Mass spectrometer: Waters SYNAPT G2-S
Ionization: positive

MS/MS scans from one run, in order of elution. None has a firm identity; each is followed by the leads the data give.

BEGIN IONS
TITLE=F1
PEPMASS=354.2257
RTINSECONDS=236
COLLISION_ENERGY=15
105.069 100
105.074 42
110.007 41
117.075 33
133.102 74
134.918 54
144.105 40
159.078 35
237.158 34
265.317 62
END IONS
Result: Ion formula probably C19H32NO5+. A better scan would help confirm this. Some main peaks are unassigned, so the spectrum may be mixed.

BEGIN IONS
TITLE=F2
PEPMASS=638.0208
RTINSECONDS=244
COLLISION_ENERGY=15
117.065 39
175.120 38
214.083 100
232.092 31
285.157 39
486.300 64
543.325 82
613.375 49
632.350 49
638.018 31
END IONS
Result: Fragments with one fitting formula: 117.065 C4H9N2O2+. The spectrum may be mixed.

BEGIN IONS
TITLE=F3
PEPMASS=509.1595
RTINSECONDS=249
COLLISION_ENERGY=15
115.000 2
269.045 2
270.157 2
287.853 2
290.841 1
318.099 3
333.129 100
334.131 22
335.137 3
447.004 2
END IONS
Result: Ion formula probably C22H30NaO12+. A better scan would help confirm this. Confidence 0.70.
Assigned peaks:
- 333.129 C16H22NaO6+ (C6H8O6 lost)

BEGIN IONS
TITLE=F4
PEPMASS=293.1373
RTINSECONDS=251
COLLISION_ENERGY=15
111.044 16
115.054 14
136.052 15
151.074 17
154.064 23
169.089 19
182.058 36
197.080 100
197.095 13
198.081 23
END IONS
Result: Ion formula probably C16H21O5+. A better scan would help confirm this. Confidence 0.79.
Assigned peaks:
- 111.044 C6H7O2+ (C10H14O3 lost)
- 115.054 C9H7+ (C7H14O5 lost)
- 197.080 C10H13O4+ (C6H8O lost)
- 197.095 C14H13O+ (C2H8O4 lost)

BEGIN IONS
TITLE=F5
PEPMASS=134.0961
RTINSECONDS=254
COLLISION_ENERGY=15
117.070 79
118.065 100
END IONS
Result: The ion is C9H12N+. A better scan would help confirm this. Confidence 0.97.
Structure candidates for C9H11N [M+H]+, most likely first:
- 2-Methylindoline, CC1Cc2ccccc2N1 38%
- 6-methyl-4-methylidenecyclohepta-2,5-dien-1-imine, C=C1C=CC(=N)CC(C)=C1 3%
- not listed 59%
Assigned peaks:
- 117.070 C9H9+ (NH3 lost)
- 118.065 C8H8N+ (CH4 lost)

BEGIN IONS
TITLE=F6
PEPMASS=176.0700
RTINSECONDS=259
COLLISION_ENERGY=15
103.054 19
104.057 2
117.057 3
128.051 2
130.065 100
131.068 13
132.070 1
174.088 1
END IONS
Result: Tentatively Indole-3-acetic acid, O=C(O)Cc1c[nH]c2ccccc12 (C10H9NO2, [M+H]+). Confidence 0.56.
Structure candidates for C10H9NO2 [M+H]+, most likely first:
- Indole-3-acetic acid, O=C(O)Cc1c[nH]c2ccccc12 56%
- not listed 44%
Assigned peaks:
- 103.054 C8H7+ (C2H3NO2 lost)
- 130.065 C9H8N+ (CH2O2 lost)

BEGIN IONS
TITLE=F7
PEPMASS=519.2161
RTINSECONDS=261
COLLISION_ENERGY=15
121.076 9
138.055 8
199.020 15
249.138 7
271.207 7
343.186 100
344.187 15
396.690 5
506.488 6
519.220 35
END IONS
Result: Ion C25H36NaO10+, likely [M+Na]+ of C25H36O10; structure open. A better scan would help confirm this. Confidence 0.86.
Assigned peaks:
- 199.020 C6H8NaO6+
- 271.207 C19H27O+
- 343.186 C19H28NaO4+ (C6H8O6 lost)
- 519.220 C25H36NaO10+ precursor

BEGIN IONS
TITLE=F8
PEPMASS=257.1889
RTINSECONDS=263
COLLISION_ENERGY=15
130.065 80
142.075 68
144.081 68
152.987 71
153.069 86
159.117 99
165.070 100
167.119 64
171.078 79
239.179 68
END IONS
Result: Ion formula probably C18H25O+. A better scan would help confirm this. Some main peaks are unassigned, so the spectrum may be mixed.
